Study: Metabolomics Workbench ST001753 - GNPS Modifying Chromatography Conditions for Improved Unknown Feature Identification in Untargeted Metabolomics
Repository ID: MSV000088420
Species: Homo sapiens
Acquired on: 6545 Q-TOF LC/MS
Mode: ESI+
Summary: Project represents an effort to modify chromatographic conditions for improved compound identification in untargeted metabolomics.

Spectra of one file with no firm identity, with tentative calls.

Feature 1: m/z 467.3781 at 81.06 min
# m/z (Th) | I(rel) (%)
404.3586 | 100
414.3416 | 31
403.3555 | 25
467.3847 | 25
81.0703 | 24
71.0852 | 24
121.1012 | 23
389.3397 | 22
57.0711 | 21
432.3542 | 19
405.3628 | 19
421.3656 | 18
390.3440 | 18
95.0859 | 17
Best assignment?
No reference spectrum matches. No formula scored well. Low-mass fragments fit 121.1012 C9H13+, 71.0852 C5H11+.

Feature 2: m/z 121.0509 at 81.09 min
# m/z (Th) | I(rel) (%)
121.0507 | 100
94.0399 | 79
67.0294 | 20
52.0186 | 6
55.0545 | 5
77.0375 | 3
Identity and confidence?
Likely Purine, c1ncc2nc[nH]c2n1 (C5H4N4, [M+H]+). (p = 0.85).
Structure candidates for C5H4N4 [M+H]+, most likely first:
Purine, c1ncc2nc[nH]c2n1: 0.85
none of these: 0.15

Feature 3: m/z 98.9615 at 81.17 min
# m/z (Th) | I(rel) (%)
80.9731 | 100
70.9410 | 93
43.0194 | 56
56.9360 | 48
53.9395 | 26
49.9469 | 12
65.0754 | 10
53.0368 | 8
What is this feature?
Likely inorganic or metal-containing ion. (p = 0.80)

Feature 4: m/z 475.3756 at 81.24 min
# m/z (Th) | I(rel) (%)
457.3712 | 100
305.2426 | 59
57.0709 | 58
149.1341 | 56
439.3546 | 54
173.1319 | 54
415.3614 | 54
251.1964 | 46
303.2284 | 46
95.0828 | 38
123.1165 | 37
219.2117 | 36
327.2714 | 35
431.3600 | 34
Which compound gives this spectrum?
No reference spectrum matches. No formula scored well. Mass differences fit 2 H2O to 439.3546. Low-mass fragments fit 173.1319 C13H17+, 123.1165 C9H15+.

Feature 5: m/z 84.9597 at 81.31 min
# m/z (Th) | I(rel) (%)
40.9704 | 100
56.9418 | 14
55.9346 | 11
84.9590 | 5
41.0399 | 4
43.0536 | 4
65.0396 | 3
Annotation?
Likely inorganic or metal-containing ion. (p = 0.80)

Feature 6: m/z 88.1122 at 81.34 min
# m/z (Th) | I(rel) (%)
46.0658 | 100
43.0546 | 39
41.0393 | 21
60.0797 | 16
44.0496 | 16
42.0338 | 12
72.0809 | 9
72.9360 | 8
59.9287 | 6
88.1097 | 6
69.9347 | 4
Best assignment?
Likely formula C5H13N ([M+H]+, ion C5H14N+). Likely class: Organonitrogen compounds. (p = 0.88).
Structure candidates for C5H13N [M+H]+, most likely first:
N-ethylpropan-1-amine, CCCNCC: 0.16
N,N-dimethylpropan-1-amine, CCCN(C)C: 0.08
N-ethylpropan-2-amine, CCNC(C)C: 0.04
methanidyl-methyl-propan-2-ylazanium, [CH2-][NH+](C)C(C)C: 0.03
none of these: 0.69

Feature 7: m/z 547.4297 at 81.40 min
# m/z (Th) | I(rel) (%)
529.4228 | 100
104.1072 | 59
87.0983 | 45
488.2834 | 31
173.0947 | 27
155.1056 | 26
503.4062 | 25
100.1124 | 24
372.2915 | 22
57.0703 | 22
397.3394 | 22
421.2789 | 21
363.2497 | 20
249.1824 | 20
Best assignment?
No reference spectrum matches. No formula scored well. Low-mass fragments fit 104.1072 C5H14NO+, 100.1124 C6H14N+, 57.0703 C4H9+. Commonly read as 104.1072 (choline), though other structures fit.

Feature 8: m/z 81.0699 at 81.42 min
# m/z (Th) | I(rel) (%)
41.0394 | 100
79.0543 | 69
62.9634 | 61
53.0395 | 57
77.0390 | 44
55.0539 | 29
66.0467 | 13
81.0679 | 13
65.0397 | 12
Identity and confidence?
Best ion formula, uncertain: C6H9+. The call may need more than this one scan. (p = 0.84)

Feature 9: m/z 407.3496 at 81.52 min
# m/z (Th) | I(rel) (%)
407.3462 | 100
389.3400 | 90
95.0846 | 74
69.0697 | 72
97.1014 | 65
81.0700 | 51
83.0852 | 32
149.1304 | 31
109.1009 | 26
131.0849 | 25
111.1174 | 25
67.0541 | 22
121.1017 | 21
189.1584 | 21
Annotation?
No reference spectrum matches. No formula scored well. Low-mass fragments fit 97.1014 C7H13+, 81.0700 C6H9+, 69.0697 C5H9+.

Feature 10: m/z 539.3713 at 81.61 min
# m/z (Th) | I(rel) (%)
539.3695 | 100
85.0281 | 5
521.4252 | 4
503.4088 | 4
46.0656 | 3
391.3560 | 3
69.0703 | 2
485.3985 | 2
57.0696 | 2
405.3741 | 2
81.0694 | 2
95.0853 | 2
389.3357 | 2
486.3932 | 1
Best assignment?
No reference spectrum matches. No formula scored well. Low-mass fragments fit 85.0281 C4H5O2+, 81.0694 C6H9+, 57.0696 C4H9+.

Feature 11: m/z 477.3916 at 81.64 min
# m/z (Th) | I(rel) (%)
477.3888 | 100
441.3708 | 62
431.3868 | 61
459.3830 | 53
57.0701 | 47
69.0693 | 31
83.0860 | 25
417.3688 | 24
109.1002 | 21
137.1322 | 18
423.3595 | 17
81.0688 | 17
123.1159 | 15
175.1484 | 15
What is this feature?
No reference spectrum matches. No formula scored well. Mass differences fit 2 H2O to 441.3708, CH2O2 to 431.3868, 3 H2O to 423.3595. Low-mass fragments fit 137.1322 C10H17+, 57.0701 C4H9+.

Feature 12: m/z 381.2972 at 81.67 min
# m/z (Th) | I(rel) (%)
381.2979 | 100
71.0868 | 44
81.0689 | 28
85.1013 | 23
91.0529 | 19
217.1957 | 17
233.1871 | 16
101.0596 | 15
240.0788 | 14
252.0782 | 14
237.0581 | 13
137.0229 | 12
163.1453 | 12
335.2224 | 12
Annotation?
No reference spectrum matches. No formula scored well. Low-mass fragments fit 101.0596 C5H9O2+, 85.1013 C6H13+.

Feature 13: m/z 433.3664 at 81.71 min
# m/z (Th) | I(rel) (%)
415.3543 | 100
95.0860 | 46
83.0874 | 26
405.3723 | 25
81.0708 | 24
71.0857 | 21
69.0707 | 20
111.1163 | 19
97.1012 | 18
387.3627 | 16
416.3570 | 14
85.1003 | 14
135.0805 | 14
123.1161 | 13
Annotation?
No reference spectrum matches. No formula scored well. Mass differences fit H2O to 415.3543. Low-mass fragments fit 111.1163 C8H15+, 97.1012 C7H13+, 71.0857 C5H11+.

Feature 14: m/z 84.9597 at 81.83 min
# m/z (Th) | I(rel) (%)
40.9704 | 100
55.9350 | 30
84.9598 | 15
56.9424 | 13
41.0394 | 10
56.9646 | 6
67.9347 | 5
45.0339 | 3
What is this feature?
Likely inorganic or metal-containing ion. (p = 0.80)

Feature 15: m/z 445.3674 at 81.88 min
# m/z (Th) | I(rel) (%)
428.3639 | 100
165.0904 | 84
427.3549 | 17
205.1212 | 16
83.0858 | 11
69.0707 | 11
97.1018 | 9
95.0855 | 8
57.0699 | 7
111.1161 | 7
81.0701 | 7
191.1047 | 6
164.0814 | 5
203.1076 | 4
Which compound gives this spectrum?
Likely formula C29H48O3 ([M+H]+, ion C29H49O3+). Likely class: Prenol lipids. (p = 0.87).
Structure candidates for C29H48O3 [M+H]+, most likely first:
Cc1c(C)c2c(c(C)c1O)CC(=O)C(C)(CCCC(C)CCCC(C)CCCC(C)C)O2: 0.17
Cc1c(C)c2c(c(C)c1O)CCC(C)(CCCC(C)CCCC(C)CCCC1(C)CO1)O2 (in silico): 0.06
none of these: 0.77

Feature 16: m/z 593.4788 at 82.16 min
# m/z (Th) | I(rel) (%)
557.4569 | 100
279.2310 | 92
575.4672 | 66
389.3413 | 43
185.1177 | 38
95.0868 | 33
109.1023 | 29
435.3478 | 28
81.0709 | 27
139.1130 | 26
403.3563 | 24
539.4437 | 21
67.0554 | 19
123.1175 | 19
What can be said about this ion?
Best ion formula, uncertain: C36H65O6+. (p = 0.74)

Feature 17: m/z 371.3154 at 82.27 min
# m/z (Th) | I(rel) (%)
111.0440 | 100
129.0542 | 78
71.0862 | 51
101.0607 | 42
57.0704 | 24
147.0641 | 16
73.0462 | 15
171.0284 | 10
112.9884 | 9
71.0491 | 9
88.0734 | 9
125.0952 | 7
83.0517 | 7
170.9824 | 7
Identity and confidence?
Likely Di(2-ethylhexyl) adipate, CCCCC(CC)COC(=O)CCCCC(=O)OCC(CC)CCCC (C22H42O4, [M+H]+). Likely class: Fatty Acyls. A better scan would help confirm this. (p = 0.83).
Structure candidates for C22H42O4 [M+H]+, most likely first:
Di(2-ethylhexyl) adipate, CCCCC(CC)COC(=O)CCCCC(=O)OCC(CC)CCCC: 0.83
none of these: 0.17

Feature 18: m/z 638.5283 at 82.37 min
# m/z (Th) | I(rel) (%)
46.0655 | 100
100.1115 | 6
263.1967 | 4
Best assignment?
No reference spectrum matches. No formula scored well. Low-mass fragments fit 100.1115 C6H14N+, 46.0655 C2H8N+.

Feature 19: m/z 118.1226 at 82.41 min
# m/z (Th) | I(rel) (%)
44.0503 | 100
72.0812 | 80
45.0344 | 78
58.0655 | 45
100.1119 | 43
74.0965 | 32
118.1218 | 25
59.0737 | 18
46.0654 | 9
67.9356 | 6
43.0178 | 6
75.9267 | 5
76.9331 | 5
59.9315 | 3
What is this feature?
Tentatively N,N-Diethylethanolamine, CCN(CC)CCO (C6H15NO, [M+H]+). The call may need more than this one scan. (p = 0.55).
Structure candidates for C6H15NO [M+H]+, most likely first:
N,N-Diethylethanolamine, CCN(CC)CCO: 0.55
none of these: 0.45

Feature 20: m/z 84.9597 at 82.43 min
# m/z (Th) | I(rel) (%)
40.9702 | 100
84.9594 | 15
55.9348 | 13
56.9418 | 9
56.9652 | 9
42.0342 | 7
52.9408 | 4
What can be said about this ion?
Likely inorganic or metal-containing ion. (p = 0.80)

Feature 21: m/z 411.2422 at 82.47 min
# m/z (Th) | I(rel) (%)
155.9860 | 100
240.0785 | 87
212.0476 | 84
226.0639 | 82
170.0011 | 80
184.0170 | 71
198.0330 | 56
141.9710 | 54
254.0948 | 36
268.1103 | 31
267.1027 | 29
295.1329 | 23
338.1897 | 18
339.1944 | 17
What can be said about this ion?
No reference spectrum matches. No formula scored well.

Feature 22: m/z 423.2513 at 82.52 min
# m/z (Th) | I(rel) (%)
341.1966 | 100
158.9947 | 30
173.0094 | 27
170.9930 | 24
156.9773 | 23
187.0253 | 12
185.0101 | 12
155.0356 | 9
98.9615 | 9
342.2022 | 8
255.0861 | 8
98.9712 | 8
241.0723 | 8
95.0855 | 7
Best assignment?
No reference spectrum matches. No formula scored well. Low-mass fragments fit 95.0855 C7H11+.

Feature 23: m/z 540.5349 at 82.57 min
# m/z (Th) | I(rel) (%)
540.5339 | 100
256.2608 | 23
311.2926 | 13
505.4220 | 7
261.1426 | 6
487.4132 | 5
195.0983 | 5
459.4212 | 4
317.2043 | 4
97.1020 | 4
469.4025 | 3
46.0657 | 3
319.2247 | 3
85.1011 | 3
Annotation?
Best ion formula, uncertain: C34H70NO3+.

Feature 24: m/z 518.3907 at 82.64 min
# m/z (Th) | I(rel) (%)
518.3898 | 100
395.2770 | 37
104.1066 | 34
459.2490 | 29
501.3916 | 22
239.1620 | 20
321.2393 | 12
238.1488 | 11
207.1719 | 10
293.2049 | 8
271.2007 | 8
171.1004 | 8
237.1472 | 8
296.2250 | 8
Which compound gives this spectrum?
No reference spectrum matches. No formula scored well. Low-mass fragments fit 104.1066 C5H14NO+. Commonly read as 104.1066 (choline), though other structures fit.

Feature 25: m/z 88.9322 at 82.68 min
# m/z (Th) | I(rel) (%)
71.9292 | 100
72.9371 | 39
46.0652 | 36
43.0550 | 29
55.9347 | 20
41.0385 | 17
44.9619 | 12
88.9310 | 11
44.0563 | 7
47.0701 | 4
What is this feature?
Probably not a sample metabolite as such: iron adduct ion, FeHO2+. (p = 0.97)

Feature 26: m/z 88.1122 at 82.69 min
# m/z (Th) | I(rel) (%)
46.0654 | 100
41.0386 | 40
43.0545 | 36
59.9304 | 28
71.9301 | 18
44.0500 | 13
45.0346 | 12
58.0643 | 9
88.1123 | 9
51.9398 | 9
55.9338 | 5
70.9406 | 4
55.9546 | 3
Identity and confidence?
Likely formula C5H13N ([M+H]+, ion C5H14N+). Likely class: Organonitrogen compounds. (p = 0.87).
Structure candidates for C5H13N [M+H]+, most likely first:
N-ethylpropan-1-amine, CCCNCC: 0.16
N,N-dimethylpropan-1-amine, CCCN(C)C: 0.08
N-ethylpropan-2-amine, CCNC(C)C: 0.04
methanidyl-methyl-propan-2-ylazanium, [CH2-][NH+](C)C(C)C: 0.03
none of these: 0.69

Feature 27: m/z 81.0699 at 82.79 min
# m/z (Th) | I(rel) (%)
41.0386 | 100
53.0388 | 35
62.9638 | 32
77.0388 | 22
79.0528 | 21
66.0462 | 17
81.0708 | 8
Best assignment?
Best ion formula, uncertain: C6H9+. (p = 0.73)

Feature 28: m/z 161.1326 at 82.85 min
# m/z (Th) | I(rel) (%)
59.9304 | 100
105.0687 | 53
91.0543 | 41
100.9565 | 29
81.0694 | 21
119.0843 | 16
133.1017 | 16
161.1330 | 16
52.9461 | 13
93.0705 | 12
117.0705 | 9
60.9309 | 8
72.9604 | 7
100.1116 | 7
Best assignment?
Best ion formula, uncertain: C12H17+.

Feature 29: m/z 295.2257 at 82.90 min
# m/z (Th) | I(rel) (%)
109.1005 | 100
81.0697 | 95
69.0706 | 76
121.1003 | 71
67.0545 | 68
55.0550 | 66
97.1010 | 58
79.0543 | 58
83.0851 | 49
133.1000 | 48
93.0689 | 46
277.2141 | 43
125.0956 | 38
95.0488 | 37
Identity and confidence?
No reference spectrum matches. No formula scored well. Mass differences fit H2O to 277.2141. Low-mass fragments fit 109.1005 C8H13+, 81.0697 C6H9+, 67.0545 C5H7+.
